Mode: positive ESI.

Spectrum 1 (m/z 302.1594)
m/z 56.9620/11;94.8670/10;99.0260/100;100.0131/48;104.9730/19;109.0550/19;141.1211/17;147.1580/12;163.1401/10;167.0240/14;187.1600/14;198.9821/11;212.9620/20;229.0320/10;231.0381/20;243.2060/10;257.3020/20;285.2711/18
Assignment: The ion is C14H24NO6+. A better scan would help confirm this. Much of the strong signal is not assigned to this ion. RT = 2.8 min

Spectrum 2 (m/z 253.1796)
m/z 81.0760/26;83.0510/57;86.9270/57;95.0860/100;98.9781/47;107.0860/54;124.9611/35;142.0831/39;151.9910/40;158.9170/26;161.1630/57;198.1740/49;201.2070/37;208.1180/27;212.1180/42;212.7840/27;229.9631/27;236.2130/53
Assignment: Best ion formula, uncertain: C15H25O3+. Much of the strong signal is not assigned to this ion. RT = 2.8 min

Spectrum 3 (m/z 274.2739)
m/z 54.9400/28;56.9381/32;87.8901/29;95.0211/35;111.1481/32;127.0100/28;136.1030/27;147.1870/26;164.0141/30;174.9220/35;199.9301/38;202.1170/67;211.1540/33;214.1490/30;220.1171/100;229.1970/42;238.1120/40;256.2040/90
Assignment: Best ion formula, uncertain: C16H36NO2+. RT = 2.8 min

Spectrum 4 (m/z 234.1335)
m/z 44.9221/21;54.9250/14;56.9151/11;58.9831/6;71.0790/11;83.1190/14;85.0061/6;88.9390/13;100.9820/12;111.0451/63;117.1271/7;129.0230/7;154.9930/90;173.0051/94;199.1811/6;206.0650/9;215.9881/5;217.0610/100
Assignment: Best ion formula, uncertain: C10H20NO5+. A better scan would help confirm this. Much of the strong signal is not assigned to this ion. RT = 2.8 min

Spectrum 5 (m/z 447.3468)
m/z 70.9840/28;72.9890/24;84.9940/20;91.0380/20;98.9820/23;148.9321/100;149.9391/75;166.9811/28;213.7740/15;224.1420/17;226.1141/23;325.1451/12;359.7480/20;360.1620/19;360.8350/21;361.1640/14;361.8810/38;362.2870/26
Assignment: Best ion formula, uncertain: C28H47O4+. Much of the strong signal is not assigned to this ion. RT = 2.8 min

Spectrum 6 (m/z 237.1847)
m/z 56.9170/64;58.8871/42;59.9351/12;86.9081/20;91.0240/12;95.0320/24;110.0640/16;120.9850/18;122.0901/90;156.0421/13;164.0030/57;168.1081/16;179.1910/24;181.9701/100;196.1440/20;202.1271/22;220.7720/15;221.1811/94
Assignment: Best ion formula, uncertain: C15H25O2+. Much of the strong signal is not assigned to this ion. RT = 2.8 min

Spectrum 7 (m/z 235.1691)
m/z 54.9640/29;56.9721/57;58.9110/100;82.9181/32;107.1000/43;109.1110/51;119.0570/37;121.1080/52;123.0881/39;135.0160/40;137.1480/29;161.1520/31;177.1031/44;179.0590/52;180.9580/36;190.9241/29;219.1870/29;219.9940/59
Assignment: Best ion formula, uncertain: C15H23O2+. A better scan would help confirm this. Much of the strong signal is not assigned to this ion. RT = 2.8 min

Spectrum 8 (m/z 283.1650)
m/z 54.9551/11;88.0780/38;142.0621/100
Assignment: Best ion formula, uncertain: C14H23N2O4+. A better scan would help confirm this. (p = 0.73). RT = 2.8 min.
Structure candidates for C7H11NO2 [2M+H]+, most likely first: 1-morpholin-4-ylprop-2-en-1-one, C=CC(=O)N1CCOCC1 0.24; other 0.76

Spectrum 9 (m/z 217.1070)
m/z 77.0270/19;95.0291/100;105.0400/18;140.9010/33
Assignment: Best ion formula, uncertain: C10H17O5+. This ion alone may not settle the call. Much of the strong signal is not assigned to this ion. RT = 2.8 min

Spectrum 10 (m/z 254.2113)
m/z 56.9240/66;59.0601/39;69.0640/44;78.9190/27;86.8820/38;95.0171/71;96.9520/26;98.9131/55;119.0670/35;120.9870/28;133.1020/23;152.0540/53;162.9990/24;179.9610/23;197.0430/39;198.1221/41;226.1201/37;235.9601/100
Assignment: Best ion formula, uncertain: C15H28NO2+. Much of the strong signal is not assigned to this ion. RT = 2.8 min

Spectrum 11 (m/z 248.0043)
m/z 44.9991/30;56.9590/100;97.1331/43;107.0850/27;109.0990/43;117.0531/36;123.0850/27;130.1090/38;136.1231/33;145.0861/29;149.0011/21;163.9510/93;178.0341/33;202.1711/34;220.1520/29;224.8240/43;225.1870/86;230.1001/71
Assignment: No confident formula. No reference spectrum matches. RT = 2.8 min

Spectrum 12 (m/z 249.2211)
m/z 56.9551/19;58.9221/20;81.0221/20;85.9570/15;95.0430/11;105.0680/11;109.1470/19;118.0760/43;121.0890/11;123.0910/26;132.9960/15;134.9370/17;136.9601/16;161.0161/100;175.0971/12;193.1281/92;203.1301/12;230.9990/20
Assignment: No confident formula. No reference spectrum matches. RT = 2.8 min

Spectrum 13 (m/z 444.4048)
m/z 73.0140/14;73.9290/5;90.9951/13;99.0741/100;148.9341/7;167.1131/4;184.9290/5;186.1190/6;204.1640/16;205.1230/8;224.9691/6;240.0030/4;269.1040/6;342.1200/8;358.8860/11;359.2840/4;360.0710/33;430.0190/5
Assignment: Best ion formula, uncertain: C26H54NO4+. A better scan would help confirm this. Much of the strong signal is not assigned to this ion. RT = 2.8 min

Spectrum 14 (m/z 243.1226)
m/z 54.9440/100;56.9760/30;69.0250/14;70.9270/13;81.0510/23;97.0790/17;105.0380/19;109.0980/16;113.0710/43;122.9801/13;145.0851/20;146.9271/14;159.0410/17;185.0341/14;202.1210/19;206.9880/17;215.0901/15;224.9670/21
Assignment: Neutral losses: C2H4 to 215.0901. No confident formula. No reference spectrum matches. RT = 2.8 min

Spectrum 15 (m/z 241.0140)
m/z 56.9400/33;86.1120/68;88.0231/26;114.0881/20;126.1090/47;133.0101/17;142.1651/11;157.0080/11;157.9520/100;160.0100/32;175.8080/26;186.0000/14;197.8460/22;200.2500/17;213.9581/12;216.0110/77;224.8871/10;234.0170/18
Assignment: No confident formula. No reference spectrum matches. RT = 2.8 min

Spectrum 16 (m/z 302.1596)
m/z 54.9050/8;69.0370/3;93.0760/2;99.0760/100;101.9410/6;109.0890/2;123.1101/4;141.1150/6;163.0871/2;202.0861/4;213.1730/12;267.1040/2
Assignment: The ion is C14H24NO6+. A better scan would help confirm this. Much of the strong signal is not assigned to this ion. RT = 2.8 min

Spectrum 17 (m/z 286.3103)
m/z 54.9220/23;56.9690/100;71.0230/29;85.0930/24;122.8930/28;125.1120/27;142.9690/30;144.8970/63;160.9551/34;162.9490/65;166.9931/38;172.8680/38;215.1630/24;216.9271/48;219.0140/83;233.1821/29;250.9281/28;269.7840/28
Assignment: Best ion formula, uncertain: C18H40NO+. Much of the strong signal is not assigned to this ion. RT = 2.8 min

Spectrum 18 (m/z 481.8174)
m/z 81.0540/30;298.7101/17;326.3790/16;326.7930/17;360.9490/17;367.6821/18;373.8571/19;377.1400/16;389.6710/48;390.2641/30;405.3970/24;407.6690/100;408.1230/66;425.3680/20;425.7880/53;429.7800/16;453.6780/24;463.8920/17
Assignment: Reads as inorganic or metal-containing ion. (p = 0.65). RT = 2.8 min

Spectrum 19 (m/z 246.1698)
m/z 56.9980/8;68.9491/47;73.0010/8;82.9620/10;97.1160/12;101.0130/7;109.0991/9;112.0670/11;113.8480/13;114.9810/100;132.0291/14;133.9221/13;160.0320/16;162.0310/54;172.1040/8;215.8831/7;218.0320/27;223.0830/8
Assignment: Best ion formula, uncertain: C12H24NO4+. Much of the strong signal is not assigned to this ion. RT = 2.8 min

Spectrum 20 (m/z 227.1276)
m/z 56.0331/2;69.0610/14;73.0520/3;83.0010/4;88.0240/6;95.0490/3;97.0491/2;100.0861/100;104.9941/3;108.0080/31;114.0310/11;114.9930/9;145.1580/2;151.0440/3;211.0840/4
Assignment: The ion is C12H19O4+. A better scan would help confirm this. Much of the strong signal is not assigned to this ion. RT = 2.8 min

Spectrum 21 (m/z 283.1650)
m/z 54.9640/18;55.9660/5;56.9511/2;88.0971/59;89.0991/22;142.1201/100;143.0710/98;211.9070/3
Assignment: Best ion formula, uncertain: C14H23N2O4+. A better scan would help confirm this. Much of the strong signal is not assigned to this ion. RT = 2.9 min

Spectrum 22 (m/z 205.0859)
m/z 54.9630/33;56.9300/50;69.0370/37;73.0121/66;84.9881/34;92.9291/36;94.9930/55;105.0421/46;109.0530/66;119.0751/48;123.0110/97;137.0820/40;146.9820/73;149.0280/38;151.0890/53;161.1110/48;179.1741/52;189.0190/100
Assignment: Best ion formula, uncertain: C12H13O3+. Much of the strong signal is not assigned to this ion. RT = 2.8 min

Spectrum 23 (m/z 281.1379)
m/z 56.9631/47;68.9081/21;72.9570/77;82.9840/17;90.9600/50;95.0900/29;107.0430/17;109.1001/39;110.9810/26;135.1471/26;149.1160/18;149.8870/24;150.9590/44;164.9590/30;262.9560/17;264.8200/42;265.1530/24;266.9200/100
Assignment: Best ion formula, uncertain: C15H21O5+. The call may need more than this one scan. Much of the strong signal is not assigned to this ion. RT = 2.8 min

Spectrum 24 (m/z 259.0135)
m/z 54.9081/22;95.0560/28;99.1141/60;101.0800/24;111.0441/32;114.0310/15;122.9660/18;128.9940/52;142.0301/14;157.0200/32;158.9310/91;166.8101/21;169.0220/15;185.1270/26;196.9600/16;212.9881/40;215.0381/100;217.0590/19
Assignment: No confident formula. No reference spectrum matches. RT = 2.8 min

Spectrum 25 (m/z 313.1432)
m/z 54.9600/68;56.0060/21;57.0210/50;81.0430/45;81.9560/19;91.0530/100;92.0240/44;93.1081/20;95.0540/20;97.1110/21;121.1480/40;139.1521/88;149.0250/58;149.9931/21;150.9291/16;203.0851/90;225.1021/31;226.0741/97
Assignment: [M+H]+ of C19H20O4; a weak lead is Benzyl butyl phthalate, CCCCOC(=O)c1ccccc1C(=O)OCc1ccccc1 or something close to it. Much of the strong signal is not assigned to this ion. RT = 2.8 min

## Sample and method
Organism or sample type: Homo sapiens
Mass spectrometer: Orbitrap Eclipse
Study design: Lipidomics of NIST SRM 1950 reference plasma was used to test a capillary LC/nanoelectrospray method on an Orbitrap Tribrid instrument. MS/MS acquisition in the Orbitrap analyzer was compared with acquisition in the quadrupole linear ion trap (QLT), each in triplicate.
Method: MS/MS in quadrupole linear ion trap
Material: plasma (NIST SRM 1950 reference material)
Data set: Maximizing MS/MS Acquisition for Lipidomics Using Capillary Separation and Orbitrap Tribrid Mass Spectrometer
Tags: lipidomics, nanoLC, tribrid instrument
Repository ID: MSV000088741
